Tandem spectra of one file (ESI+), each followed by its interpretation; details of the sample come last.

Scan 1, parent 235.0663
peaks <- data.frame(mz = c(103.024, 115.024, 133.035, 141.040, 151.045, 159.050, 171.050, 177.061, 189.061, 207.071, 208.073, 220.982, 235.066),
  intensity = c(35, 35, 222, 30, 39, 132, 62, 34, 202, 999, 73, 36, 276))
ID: Mass differences fit CO to 207.071, CH2O2 to 189.061. Retention 0.3 min.

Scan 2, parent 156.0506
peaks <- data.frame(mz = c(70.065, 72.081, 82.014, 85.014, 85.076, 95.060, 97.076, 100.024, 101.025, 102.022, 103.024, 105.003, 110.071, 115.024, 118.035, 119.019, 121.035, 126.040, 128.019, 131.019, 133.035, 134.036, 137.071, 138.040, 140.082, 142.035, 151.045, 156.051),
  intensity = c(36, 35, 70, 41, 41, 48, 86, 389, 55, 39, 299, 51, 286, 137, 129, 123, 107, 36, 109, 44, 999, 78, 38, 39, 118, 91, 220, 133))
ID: Mass differences fit C2H4 to 128.019. Retention 0.3 min.

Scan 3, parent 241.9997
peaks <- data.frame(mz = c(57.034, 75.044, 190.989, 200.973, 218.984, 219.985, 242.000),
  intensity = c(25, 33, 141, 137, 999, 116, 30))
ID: Likely inorganic or metal-containing ion. Retention 0.3 min.

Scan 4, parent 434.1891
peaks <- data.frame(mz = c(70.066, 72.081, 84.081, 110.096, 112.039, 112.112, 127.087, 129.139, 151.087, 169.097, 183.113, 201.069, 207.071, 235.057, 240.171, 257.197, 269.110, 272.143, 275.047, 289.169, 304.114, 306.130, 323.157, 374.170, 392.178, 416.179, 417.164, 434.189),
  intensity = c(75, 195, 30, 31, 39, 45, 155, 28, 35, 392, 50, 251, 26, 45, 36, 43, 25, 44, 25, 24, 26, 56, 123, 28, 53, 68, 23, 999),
  label = c("C4H8N+", "C4H10N+", "C5H10N+", "C7H12N+", "C5H6NO2+", "C7H14N+", "C6H11N2O+", "C7H17N2+", "C8H11N2O+", "C8H13N2O2+", "C9H15N2O2+", NA, NA, NA, "C12H22N3O2+", "C12H25N4O2+", NA, "C12H22N3O2S+", NA, "C12H25N4O2S+", "C12H22N3O2S2+", "C12H24N3O2S2+", "C12H27N4O2S2+", NA, "C15H30N5O3S2+", "C17H30N5O3S2+", "C17H29N4O4S2+", "C17H32N5O4S2+ precursor"))
ID: C17H32N5O4S2+; most likely C17H31N5O4S2 as [M+H]+. No structure assigned. Retention 0.3 min.

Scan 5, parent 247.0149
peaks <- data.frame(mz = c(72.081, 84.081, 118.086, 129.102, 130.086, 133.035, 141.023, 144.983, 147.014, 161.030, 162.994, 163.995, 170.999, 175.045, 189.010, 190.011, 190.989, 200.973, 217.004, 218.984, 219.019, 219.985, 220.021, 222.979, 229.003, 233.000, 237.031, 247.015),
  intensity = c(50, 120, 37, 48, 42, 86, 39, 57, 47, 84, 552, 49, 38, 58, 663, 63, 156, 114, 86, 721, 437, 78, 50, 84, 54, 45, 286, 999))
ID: Probably not a sample metabolite as such: calcium adduct ion, CaC10H9NO4+. Retention 0.3 min.

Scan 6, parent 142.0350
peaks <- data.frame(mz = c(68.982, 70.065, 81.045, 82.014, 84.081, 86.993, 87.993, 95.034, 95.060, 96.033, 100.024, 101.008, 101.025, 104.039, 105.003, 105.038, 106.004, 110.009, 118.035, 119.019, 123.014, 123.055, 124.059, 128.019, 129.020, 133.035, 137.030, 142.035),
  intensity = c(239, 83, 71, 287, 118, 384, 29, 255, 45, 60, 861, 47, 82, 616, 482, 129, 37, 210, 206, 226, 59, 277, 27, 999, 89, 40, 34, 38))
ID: Probably not a sample metabolite as such: magnesium adduct ion, MgC4H8NO3+. Retention 0.3 min.

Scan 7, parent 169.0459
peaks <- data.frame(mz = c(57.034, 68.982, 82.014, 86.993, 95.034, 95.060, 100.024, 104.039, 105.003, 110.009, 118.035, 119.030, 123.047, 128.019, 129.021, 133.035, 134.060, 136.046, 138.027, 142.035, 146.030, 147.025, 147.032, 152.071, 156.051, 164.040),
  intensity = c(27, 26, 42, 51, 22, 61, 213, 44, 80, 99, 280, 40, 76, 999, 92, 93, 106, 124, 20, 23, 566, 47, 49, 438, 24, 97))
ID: Probably not a sample metabolite as such: magnesium adduct ion, MgC5H9N2O3+. Retention 0.3 min.

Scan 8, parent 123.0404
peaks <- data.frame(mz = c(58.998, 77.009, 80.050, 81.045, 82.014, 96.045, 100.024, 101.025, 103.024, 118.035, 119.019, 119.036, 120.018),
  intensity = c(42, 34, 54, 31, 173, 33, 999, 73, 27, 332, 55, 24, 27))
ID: Probably not a sample metabolite as such: magnesium adduct ion, MgC4H7N2O+. Retention 0.3 min.

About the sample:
Organism or sample type: Homo sapiens
Acquired on: Q Exactive
Study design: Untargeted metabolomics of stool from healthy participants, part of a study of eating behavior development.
Method: C18 RP-UHPLC, Q Exactive, positive mode
Material: stool
Clinical group: healthy
Extract: ethanol-water (9:1)
Study: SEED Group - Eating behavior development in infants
